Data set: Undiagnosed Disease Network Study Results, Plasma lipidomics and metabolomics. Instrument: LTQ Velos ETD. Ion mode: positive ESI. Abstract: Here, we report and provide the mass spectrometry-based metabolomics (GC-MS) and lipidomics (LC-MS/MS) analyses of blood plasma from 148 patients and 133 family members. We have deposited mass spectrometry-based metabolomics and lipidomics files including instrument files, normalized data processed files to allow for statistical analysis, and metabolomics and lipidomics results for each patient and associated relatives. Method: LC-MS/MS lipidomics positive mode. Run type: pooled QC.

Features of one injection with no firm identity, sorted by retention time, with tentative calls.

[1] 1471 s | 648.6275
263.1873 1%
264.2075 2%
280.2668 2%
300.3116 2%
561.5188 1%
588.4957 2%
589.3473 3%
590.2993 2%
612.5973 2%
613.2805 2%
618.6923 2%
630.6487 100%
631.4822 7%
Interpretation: Ion formula C42H82NO3+; adduct and structure open. A better scan would help confirm this. Some main peaks are unassigned, so the spectrum may be mixed.

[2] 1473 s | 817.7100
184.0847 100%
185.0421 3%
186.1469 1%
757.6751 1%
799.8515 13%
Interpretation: Probably SM 42:0;O2, C47H97N2O6P, as [M+H]+. A better scan would help confirm this.

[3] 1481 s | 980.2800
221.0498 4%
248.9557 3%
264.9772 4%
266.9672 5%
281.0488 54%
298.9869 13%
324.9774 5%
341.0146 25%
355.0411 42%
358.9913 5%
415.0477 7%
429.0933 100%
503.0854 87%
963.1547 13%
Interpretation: Likely formula C45H51NO22 ([M+Na]+, ion C45H51NNaO22+). A better scan would help confirm this.
Peak assignments: 429.0933 C23H18NaO7+; 415.0477 C14H16NaO13+; 355.0411 C16H12NaO8+; 341.0146 C14H8NNaO8+•; 298.9869 C7H7O13+; 281.0488 C9H13O10+

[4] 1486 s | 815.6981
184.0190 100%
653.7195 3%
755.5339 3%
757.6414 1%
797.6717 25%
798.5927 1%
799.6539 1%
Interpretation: Tentative composition C47H96N2O6P+.

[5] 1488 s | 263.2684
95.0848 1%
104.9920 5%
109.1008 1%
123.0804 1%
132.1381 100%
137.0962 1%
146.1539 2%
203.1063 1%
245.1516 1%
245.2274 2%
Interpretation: Tentative composition C14H35N2O2+.
Peak assignments: 132.1381 C7H18NO+

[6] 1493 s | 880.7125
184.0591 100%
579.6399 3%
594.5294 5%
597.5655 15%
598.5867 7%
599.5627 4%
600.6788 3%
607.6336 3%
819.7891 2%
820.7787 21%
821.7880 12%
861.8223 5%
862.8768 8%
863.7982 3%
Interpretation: Probably PC O-44:4, C52H98NO7P, as [M+H]+. A better scan would help confirm this.
Peak assignments: 184.0591 C8H10NO4+

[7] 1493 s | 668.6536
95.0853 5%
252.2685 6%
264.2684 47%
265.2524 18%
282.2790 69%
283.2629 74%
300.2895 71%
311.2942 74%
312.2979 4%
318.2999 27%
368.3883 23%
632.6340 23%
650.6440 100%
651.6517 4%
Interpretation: Probably Cer 42:0;O3, C42H85NO4, as [M+H]+.
Peak assignments: 650.6440 C42H84NO3+; 632.6340 C42H82NO2+; 368.3883 C24H50NO+; 318.2999 C18H40NO3+; 311.2942 C20H39O2+; 300.2895 C18H38NO2+; 283.2629 C18H35O2+; 282.2790 C18H36NO+; 265.2524 C18H33O+; 264.2684 C18H34N+; 252.2685 C17H34N+; 95.0853 C7H11+

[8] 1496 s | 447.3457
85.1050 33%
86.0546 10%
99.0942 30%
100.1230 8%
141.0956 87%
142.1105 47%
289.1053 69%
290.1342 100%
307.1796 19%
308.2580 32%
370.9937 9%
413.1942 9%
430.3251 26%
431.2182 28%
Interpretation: Tentative composition C28H47O4+. A better scan would help confirm this. Some main peaks are unassigned, so the spectrum may be mixed.

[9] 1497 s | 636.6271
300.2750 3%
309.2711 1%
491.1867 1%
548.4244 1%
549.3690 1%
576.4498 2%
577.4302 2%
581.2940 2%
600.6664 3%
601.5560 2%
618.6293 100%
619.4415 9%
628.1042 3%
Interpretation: Ion formula C41H82NO3+; adduct and structure open. A better scan would help confirm this. Some main peaks are unassigned, so the spectrum may be mixed.

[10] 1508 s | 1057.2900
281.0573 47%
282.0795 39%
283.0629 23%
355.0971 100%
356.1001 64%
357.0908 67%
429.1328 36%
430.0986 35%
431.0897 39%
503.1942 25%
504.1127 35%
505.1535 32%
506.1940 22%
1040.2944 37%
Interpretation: Reads as siloxane background ion. A better scan would help confirm this.

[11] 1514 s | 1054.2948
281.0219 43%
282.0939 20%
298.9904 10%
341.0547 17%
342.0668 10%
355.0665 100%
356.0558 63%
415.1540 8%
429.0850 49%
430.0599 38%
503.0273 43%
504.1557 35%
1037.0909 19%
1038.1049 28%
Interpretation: Reads as siloxane background ion. A better scan would help confirm this.

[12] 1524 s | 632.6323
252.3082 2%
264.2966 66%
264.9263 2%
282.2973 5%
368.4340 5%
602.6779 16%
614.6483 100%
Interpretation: Tentative composition C42H82NO2+. A better scan would help confirm this. Some main peaks are unassigned, so the spectrum may be mixed.

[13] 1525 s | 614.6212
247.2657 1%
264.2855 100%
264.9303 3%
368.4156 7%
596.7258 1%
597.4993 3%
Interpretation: Tentative composition C42H80NO+. This ion alone may not settle the call. Some main peaks are unassigned, so the spectrum may be mixed.

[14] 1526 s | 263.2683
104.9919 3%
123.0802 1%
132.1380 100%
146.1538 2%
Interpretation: Tentative composition C14H35N2O2+.
Peak assignments: 132.1380 C7H18NO+

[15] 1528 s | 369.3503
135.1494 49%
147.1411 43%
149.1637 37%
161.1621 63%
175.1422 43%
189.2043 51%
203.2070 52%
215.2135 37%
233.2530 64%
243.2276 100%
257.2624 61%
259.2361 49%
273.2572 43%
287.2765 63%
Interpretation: Ion formula C27H45+; adduct and structure open. A better scan would help confirm this. Some main peaks are unassigned, so the spectrum may be mixed.

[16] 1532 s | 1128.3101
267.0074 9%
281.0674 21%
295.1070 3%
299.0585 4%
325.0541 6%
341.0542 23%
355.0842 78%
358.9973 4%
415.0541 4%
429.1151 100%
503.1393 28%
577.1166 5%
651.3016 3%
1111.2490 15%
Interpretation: Reads as siloxane background ion. A better scan would help confirm this.

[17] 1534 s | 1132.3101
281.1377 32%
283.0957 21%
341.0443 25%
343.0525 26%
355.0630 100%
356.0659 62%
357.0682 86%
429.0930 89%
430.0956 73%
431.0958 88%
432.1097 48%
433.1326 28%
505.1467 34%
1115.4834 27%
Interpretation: Reads as siloxane background ion. A better scan would help confirm this.

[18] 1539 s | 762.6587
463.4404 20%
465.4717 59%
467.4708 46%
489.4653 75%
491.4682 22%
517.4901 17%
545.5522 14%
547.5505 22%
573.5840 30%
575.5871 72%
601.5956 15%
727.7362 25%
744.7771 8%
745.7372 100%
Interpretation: Ion formula C47H88NO6+; adduct and structure open. A better scan would help confirm this.

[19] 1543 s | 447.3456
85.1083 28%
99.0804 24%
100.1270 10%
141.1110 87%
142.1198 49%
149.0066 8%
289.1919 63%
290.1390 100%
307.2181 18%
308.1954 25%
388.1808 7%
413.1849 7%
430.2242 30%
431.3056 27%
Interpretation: Tentative composition C28H47O4+. Some main peaks are unassigned, so the spectrum may be mixed.

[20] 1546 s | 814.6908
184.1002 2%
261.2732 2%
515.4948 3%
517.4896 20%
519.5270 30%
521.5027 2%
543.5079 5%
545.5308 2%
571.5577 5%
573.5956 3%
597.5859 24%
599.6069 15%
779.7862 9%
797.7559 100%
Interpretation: Ion formula C51H92NO6+; adduct and structure open. A better scan would help confirm this. Some main peaks are unassigned, so the spectrum may be mixed.

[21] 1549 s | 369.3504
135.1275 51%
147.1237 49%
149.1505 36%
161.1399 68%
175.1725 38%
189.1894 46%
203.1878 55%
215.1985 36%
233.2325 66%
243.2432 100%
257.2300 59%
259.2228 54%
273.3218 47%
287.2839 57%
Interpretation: Tentative composition C27H45+. A better scan would help confirm this. Some main peaks are unassigned, so the spectrum may be mixed.

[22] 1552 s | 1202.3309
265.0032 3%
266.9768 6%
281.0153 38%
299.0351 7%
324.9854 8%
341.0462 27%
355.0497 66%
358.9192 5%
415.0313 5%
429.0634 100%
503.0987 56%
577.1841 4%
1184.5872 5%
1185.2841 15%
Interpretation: Reads as siloxane background ion. A better scan would help confirm this.

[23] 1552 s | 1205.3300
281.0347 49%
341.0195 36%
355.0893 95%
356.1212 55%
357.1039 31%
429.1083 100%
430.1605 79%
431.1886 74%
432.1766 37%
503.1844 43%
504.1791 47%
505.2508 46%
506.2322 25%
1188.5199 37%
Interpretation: Reads as siloxane background ion. A better scan would help confirm this.

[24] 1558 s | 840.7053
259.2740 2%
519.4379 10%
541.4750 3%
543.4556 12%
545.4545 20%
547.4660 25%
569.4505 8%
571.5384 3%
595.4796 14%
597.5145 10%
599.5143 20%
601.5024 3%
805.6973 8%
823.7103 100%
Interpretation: Tentative composition C53H94NO6+. A better scan would help confirm this.

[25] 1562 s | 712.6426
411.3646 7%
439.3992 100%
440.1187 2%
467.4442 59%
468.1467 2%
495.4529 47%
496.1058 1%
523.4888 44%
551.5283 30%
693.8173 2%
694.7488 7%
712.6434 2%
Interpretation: Ion formula C43H86NO6+; adduct and structure open.

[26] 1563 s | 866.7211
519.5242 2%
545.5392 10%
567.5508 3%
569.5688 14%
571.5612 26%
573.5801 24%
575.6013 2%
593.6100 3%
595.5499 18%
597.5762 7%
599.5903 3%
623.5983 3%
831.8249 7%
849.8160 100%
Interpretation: Tentative composition C55H96NO6+. Some main peaks are unassigned, so the spectrum may be mixed.

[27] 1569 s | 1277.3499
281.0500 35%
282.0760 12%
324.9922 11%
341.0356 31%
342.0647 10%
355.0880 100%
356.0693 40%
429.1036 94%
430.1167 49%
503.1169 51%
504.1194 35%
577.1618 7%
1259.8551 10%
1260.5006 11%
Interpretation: Reads as siloxane background ion. A better scan would help confirm this.

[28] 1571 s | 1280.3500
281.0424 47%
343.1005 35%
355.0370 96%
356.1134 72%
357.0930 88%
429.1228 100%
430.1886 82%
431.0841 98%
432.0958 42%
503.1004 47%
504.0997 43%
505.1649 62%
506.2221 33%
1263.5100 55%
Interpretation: Reads as siloxane background ion. A better scan would help confirm this.

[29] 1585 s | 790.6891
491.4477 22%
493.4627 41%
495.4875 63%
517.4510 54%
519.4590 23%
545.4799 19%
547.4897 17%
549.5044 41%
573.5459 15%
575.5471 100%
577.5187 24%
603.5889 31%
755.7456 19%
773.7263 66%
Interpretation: Ion formula C49H92NO6+; adduct and structure open. A better scan would help confirm this.
